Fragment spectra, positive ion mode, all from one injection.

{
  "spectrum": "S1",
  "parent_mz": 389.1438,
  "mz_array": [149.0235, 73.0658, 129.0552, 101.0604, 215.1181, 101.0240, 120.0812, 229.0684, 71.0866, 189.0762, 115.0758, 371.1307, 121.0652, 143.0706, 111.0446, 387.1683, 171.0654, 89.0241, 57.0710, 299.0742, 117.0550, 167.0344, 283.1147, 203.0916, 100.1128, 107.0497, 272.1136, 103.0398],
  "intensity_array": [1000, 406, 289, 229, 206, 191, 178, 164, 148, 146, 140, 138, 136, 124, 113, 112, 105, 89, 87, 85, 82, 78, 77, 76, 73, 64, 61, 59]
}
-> Fragments with one fitting formula: 120.0812 C8H10N+, 117.0550 C5H9O3+, 103.0398 C4H7O3+, 101.0604 C5H9O2+, 101.0240 C4H5O3+, 100.1128 C6H14N+, 89.0241 C3H5O3+, 73.0658 C4H9O+, 71.0866 C5H11+, 57.0710 C4H9+. Formula candidates: C15H26NaO10+ (86% of fragment height). Eluted at 269 s.

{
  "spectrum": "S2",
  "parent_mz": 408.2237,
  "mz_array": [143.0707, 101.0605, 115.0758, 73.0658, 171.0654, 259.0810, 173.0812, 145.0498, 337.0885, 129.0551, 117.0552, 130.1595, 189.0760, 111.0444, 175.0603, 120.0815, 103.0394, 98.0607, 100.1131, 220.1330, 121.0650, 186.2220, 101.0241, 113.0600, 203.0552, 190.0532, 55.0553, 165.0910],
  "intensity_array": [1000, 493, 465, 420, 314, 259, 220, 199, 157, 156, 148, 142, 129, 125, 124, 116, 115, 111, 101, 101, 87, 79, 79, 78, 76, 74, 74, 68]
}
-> Fragments with one fitting formula: 130.1595 C8H20N+, 120.0815 C8H10N+, 117.0552 C5H9O3+, 103.0394 C4H7O3+, 101.0605 C5H9O2+, 101.0241 C4H5O3+, 100.1131 C6H14N+, 98.0607 C5H8NO+, 73.0658 C4H9O+, 55.0553 C4H7+. Formula candidates: C18H34NO9+ (90% of fragment height). Eluted at 274 s.

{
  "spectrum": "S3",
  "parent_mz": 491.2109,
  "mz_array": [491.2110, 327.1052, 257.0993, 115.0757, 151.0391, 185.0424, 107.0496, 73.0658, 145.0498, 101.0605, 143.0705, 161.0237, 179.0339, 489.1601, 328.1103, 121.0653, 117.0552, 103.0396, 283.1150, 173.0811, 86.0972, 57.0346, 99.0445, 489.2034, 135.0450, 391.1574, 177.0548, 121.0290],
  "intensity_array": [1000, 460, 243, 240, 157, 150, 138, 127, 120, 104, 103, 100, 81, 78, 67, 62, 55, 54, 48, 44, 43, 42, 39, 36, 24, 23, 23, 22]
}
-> Fragments with one fitting formula: 117.0552 C5H9O3+, 103.0396 C4H7O3+, 101.0605 C5H9O2+, 86.0972 C5H12N+, 73.0658 C4H9O+, 57.0346 C3H5O+. Eluted at 272 s.

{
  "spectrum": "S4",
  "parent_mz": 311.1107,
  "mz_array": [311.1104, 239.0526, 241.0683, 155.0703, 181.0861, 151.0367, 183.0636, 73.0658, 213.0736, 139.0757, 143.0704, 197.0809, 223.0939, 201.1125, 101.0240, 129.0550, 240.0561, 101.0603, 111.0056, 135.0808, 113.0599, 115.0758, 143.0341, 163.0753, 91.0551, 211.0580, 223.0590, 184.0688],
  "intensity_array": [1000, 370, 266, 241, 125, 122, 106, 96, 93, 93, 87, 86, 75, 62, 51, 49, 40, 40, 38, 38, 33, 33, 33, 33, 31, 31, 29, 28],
  "annotation": ["precursor", "C9H12NaO6+ loss of C4H8O", "C9H14NaO6+ loss of C4H6O", "C8H11O3+ loss of C5H9NaO4", "C10H13O3+ loss of C3H7NaO4", "C6H8NaO3+ loss of C7H12O4", "C7H12NaO4+ loss of C6H8O3", "C4H9O+", "C8H14NaO5+ loss of C5H6O2", "C8H11O2+ loss of C5H9NaO5", "", "C10H13O4+ loss of C3H7NaO3", "C10H16NaO4+ loss of C3H4O3", "C10H17O4+ loss of C3H3NaO3", "C4H5O3+", "C6H9O3+ loss of C7H11NaO4", "", "C5H9O2+", "C3H4NaO3+", "C9H11O+ loss of C4H9NaO6", "C6H9O2+ loss of C7H11NaO5", "C6H11O2+ loss of C7H9NaO5", "C6H7O4+ loss of C7H13NaO3", "C10H11O2+ loss of C3H9NaO5", "C7H7+", "C8H12NaO5+ loss of C5H8O2", "C9H12NaO5+ loss of C4H8O2", ""]
}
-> Ion formula probably C13H20NaO7+. This spectrum alone may not be enough to confirm it. Confidence 0.64. Eluted at 272 s.

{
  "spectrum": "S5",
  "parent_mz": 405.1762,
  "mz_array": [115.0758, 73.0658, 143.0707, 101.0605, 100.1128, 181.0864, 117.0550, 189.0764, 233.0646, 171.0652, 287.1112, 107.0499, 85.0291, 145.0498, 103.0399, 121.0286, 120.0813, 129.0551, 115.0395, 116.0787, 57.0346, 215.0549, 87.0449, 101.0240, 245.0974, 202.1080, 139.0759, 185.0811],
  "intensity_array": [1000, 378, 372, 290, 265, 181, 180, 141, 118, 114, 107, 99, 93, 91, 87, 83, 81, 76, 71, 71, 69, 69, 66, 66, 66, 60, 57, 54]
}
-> Fragments with one fitting formula: 120.0813 C8H10N+, 117.0550 C5H9O3+, 115.0395 C5H7O3+, 107.0499 C7H7O+, 103.0399 C4H7O3+, 101.0605 C5H9O2+, 101.0240 C4H5O3+, 100.1128 C6H14N+, 87.0449 C4H7O2+, 85.0291 C4H5O2+, 73.0658 C4H9O+, 57.0346 C3H5O+. Formula candidates: C19H25N4O6+ (97% of fragment height). Eluted at 271 s.

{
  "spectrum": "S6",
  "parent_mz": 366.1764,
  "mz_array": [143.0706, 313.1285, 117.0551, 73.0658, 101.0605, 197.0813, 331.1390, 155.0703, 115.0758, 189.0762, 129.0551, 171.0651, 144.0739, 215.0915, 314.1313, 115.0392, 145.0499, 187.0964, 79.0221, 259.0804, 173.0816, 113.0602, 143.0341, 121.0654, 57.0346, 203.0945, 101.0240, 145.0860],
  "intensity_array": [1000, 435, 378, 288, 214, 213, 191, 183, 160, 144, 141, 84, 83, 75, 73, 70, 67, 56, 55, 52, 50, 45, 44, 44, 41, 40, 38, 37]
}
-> Formula candidates: C15H28NO9+ (87% of fragment height). Under C15H28NO9+: assigned ions: 331.1390 C15H23O8+, 313.1285 C15H21O7+, 215.0915 C10H15O5+, 197.0813 C10H13O4+, 189.0762 C8H13O5+, 187.0964 C9H15O4+, 173.0816 C8H13O4+, 171.0651 C8H11O4+, 155.0703 C8H11O3+, 145.0499 C6H9O4+, 143.0341 C6H7O4+, 129.0551 C6H9O3+, 121.0654 C8H9O+, 117.0551 C5H9O3+, 115.0758 C6H11O2+, 115.0392 C5H7O3+, 113.0602 C6H9O2+, 101.0605 C5H9O2+, 73.0658 C4H9O+, 57.0346 C3H5O+. Eluted at 273 s.

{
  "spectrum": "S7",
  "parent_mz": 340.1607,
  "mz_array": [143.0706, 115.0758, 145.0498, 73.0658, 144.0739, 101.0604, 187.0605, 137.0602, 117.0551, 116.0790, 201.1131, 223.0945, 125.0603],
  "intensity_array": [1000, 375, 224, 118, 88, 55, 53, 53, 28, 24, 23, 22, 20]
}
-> Formula candidates: C13H26NO9+ (86% of fragment height). Top candidate: [M+NH4]+ of C13H22O9. Under C13H26NO9+: main product ions: 187.0605 C8H11O5+, 145.0498 C6H9O4+, 137.0602 C8H9O2+, 115.0758 C6H11O2+, 101.0604 C5H9O2+, 73.0658 C4H9O+. Eluted at 274 s.

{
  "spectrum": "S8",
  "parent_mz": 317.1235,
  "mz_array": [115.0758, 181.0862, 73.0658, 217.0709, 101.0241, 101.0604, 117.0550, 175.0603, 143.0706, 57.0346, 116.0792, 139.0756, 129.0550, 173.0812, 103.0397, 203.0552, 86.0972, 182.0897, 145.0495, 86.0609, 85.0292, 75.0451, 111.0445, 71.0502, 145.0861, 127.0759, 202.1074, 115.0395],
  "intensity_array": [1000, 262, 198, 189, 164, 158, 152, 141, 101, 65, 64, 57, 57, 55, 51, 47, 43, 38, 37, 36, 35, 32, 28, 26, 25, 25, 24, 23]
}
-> Formula candidates: C14H21O8+ (87% of fragment height). Top candidate: [M+H]+ of C14H20O8. Under C14H21O8+: main product ions: 217.0709 C9H13O6+, 203.0552 C8H11O6+, 181.0862 C10H13O3+, 175.0603 C7H11O5+, 173.0812 C8H13O4+, 139.0756 C8H11O2+, 129.0550 C6H9O3+, 117.0550 C5H9O3+, 115.0758 C6H11O2+, 103.0397 C4H7O3+, 101.0604 C5H9O2+, 101.0241 C4H5O3+, 73.0658 C4H9O+, 57.0346 C3H5O+. Eluted at 273 s.

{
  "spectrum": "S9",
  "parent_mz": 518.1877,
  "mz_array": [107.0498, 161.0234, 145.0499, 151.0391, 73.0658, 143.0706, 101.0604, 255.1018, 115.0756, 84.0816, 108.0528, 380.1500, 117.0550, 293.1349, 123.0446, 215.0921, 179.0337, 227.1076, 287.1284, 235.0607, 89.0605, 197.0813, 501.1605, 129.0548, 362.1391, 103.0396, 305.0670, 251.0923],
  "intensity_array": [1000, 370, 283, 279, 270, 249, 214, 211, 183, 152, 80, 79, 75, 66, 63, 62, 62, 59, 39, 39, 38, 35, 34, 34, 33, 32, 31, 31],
  "annotation": ["C7H7O+", "C9H5O3+", "C6H9O4+", "C8H7O3+", "C4H9O+", "", "C5H9O2+", "C16H15O3+", "C6H11O2+", "", "", "", "C5H9O3+", "", "C7H7O2+", "C10H15O5+", "C9H7O4+", "C15H15O2+", "", "", "", "", "", "", "", "", "", ""]
}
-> Ion formula probably C22H32NO13+. Confidence 0.75. Eluted at 272 s.

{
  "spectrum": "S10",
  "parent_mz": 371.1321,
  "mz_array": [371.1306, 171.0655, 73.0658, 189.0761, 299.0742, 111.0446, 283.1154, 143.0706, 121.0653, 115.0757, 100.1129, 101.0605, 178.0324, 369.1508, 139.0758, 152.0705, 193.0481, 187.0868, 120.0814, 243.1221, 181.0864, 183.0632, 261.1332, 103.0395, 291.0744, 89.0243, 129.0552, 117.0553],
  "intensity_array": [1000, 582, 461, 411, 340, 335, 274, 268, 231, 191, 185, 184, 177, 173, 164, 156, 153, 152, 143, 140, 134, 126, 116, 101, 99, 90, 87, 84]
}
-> Fragments with one fitting formula: 120.0814 C8H10N+, 117.0553 C5H9O3+, 103.0395 C4H7O3+, 101.0605 C5H9O2+, 100.1129 C6H14N+, 89.0243 C3H5O3+, 73.0658 C4H9O+. Eluted at 270 s.

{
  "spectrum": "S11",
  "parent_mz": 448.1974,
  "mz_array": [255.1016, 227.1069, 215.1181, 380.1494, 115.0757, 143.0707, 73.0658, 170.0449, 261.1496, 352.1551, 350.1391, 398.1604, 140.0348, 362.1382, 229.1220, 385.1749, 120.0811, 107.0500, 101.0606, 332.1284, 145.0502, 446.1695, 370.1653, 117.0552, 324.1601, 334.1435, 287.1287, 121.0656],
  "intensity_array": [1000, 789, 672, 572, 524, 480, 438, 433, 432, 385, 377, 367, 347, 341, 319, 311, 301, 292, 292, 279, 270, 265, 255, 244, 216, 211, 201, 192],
  "annotation": ["C16H15O3+ loss of C7H15NO5", "C15H15O2+", "", "C22H22NO5+ loss of CH8O3", "C6H11O2+", "", "C4H9O+", "C7H8NO4+", "C16H21O3+ loss of C7H9NO5", "C21H22NO4+ loss of C2H8O4", "C21H20NO4+ loss of C2H10O4", "C22H24NO6+ loss of CH6O2", "C6H6NO3+", "", "C15H17O2+", "C18H27NO8+•", "C8H10N+", "C7H7O+", "C5H9O2+", "C21H18NO3+ loss of C2H12O5", "C6H9O4+", "", "C21H24NO5+ loss of C2H6O3", "C5H9O3+", "C20H22NO3+ loss of C3H8O5", "C21H20NO3+ loss of C2H10O5", "C17H19O4+ loss of C6H11NO4", "C8H9O+"]
}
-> C23H30NO8+; most likely C23H29NO8 as [M+H]+. No structure assigned. A better scan would help confirm this. Confidence 0.86. Eluted at 272 s.

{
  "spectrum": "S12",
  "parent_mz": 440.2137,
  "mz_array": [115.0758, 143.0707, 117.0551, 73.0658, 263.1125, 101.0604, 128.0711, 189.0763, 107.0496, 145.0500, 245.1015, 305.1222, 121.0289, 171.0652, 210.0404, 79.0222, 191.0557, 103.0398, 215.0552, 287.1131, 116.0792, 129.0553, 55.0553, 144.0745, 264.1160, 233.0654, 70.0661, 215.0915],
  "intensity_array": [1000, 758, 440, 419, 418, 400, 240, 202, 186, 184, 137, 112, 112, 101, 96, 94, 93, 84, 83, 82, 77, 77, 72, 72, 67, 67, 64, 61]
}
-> Fragments with one fitting formula: 117.0551 C5H9O3+, 103.0398 C4H7O3+, 101.0604 C5H9O2+, 73.0658 C4H9O+, 70.0661 C4H8N+, 55.0553 C4H7+. Formula candidates: C18H34NO11+ (90% of fragment height). Eluted at 270 s.

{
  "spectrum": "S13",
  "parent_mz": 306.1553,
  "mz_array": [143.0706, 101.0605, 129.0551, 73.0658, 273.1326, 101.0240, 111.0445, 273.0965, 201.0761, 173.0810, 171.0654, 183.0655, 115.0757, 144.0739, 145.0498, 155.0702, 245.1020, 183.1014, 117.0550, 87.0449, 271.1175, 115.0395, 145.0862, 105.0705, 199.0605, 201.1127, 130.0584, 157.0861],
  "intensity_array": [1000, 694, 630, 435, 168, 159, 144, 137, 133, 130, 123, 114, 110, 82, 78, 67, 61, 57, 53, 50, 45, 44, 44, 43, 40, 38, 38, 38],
  "annotation": ["", "C5H9O2+", "C6H9O3+ loss of C7H15NO4", "C4H9O+", "", "C4H5O3+", "C6H7O2+ loss of C7H17NO5", "", "C9H13O5+ loss of C4H11NO2", "C8H13O4+ loss of C5H11NO3", "C8H11O4+ loss of C5H13NO3", "", "C6H11O2+ loss of C7H13NO5", "", "C6H9O4+ loss of C7H15NO3", "C8H11O3+ loss of C5H13NO4", "C11H17O6+ loss of C2H7NO", "C10H15O3+ loss of C3H9NO4", "C5H9O3+ loss of C8H15NO4", "C4H7O2+", "C13H19O6+ loss of H2O + NH3", "C5H7O3+ loss of C8H17NO4", "C7H13O3+ loss of C6H11NO4", "C8H9+", "", "", "", ""]
}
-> Ion formula probably C13H24NO7+. Confidence 0.59. Eluted at 270 s.

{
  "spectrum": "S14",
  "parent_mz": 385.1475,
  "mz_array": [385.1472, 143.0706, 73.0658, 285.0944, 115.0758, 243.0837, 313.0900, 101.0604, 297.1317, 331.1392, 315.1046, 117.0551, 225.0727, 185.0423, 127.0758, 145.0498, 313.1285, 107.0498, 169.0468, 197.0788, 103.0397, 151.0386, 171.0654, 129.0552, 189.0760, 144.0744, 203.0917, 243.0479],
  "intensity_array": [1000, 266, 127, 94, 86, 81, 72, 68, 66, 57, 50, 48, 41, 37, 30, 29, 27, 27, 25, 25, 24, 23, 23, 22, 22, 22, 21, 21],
  "annotation": ["precursor", "", "C4H9O+", "C11H18NaO7+ loss of C5H8O2", "C6H11O2+", "C9H16NaO6+ loss of C7H10O3", "C12H18NaO8+ loss of C4H8O", "C5H9O2+", "C13H22NaO6+ loss of C3H4O3", "", "C12H20NaO8+ loss of C4H6O", "C5H9O3+", "", "C6H10NaO5+", "C7H11O2+", "C6H9O4+", "", "C7H7O+", "C6H10NaO4+", "C8H14NaO4+ loss of C8H12O5", "C4H7O3+", "C8H7O3+", "C8H11O4+", "C6H9O3+", "C8H13O5+ loss of C8H13NaO4", "", "C9H15O5+ loss of C7H11NaO4", "C8H12NaO7+ loss of C8H14O2"]
}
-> C16H26NaO9+; most likely C16H26O9 as [M+Na]+. No structure assigned. Another ion of the same compound would help confirm this. Confidence 0.76. Eluted at 275 s.

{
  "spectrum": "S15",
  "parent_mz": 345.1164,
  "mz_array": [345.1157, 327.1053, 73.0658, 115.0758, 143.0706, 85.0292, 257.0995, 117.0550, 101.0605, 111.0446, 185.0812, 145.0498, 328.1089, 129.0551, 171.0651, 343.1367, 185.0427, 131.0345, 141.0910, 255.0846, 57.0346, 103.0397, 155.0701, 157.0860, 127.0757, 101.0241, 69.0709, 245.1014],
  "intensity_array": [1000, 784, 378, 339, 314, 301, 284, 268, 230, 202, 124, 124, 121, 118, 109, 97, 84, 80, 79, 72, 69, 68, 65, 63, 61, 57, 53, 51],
  "annotation": ["precursor", "C13H20NaO8+ loss of H2O", "C4H9O+", "C6H11O2+", "", "C4H5O2+", "C10H18NaO6+ loss of C3H4O3", "C5H9O3+", "C5H9O2+", "C6H7O2+", "C9H13O4+ loss of C4H9NaO5", "C6H9O4+", "", "C6H9O3+", "C8H11O4+ loss of C5H11NaO5", "", "C6H10NaO5+ loss of C7H12O4", "C5H7O4+", "C8H13O2+", "C10H16NaO6+ loss of C3H6O3", "C3H5O+", "C4H7O3+", "C8H11O3+ loss of C5H11NaO6", "C8H13O3+ loss of C5H9NaO6", "C7H11O2+", "C4H5O3+", "C5H9+", ""]
}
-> Ion formula probably C13H22NaO9+. Confidence 0.68. Eluted at 274 s.

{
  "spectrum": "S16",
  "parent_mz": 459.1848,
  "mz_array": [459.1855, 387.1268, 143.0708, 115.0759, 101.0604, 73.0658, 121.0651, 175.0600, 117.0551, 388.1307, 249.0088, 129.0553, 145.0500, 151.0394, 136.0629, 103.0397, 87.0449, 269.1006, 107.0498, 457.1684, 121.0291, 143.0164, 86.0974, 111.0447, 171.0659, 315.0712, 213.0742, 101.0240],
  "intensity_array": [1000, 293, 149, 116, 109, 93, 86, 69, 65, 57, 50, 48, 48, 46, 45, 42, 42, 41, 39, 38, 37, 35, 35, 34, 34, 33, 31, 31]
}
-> Fragments with one fitting formula: 117.0551 C5H9O3+, 107.0498 C7H7O+, 103.0397 C4H7O3+, 101.0604 C5H9O2+, 101.0240 C4H5O3+, 87.0449 C4H7O2+, 86.0974 C5H12N+, 73.0658 C4H9O+. Eluted at 269 s.

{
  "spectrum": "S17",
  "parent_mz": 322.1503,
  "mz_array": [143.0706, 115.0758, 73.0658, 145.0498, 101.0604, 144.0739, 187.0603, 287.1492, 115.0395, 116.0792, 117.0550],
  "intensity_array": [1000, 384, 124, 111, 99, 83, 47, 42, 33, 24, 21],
  "annotation": ["", "C6H11O2+", "C4H9O+", "C6H9O4+ loss of C7H15NO4", "C5H9O2+", "", "C8H11O5+ loss of C5H13NO3", "", "", "", ""]
}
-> Ion formula probably C13H24NO8+. Confidence 0.55. Eluted at 271 s.

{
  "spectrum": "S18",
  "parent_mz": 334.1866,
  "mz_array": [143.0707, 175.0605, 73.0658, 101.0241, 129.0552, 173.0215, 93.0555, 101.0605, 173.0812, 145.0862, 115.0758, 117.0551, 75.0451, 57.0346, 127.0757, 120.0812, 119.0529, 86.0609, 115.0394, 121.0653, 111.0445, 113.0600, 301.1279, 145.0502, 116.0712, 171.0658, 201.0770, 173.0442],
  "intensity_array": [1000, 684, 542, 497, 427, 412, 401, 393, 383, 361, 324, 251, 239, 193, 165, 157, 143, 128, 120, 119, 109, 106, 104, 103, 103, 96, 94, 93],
  "annotation": ["", "C7H11O5+ loss of C8H17NO2", "C4H9O+", "C4H5O3+", "C6H9O3+", "", "C3H9O3+", "C5H9O2+", "C8H13O4+ loss of C7H15NO3", "C7H13O3+ loss of C8H15NO4", "C6H11O2+", "C5H9O3+", "C3H7O2+", "C3H5O+", "C7H11O2+", "", "", "", "C5H7O3+", "C8H9O+", "C6H7O2+", "C6H9O2+", "", "C6H9O4+ loss of C9H19NO3", "", "C8H11O4+ loss of C7H17NO3", "C9H13O5+ loss of C6H15NO2", "C7H9O5+ loss of C8H19NO2"]
}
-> Ion formula probably C15H28NO7+. Confidence 0.64. Eluted at 271 s.

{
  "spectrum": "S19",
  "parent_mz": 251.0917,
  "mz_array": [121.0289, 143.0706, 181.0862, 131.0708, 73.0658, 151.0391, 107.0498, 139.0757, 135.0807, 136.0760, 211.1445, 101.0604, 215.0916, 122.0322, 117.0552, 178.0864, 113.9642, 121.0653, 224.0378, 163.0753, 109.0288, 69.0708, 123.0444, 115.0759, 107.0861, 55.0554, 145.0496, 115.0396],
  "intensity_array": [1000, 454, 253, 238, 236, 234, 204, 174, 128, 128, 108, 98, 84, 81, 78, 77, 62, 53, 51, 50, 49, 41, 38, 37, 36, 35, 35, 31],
  "annotation": ["C7H5O2+ loss of C6H10O3", "", "C10H13O3+ loss of C3H2O2", "C6H11O3+ loss of C7H4O2", "C4H9O+ loss of C9H6O4", "C8H7O3+ loss of C5H8O2", "C7H7O+ loss of C6H8O4", "C8H11O2+ loss of C5H4O3", "C9H11O+ loss of C4H4O4", "", "", "C5H9O2+ loss of C8H6O3", "", "", "C5H9O3+ loss of C8H6O2", "", "", "C8H9O+ loss of C5H6O4", "", "C10H11O2+ loss of C3H4O3", "C6H5O2+ loss of C7H10O3", "C5H9+ loss of C8H6O5", "", "", "", "", "", ""]
}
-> Ion formula probably C13H15O5+. A better scan would help confirm this. Confidence 0.72. Eluted at 271 s.

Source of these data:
Organism: Fusarium fujikuroi
Instrument: Q Exactive
Study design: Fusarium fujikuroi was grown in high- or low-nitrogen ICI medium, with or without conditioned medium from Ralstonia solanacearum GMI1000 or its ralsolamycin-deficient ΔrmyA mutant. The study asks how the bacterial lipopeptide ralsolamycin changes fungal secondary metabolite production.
Material: culture extract
Treatment: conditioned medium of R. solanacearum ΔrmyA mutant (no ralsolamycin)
Medium: high-nitrogen ICI medium (60 mM NH4NO3)
Project: Fusarium
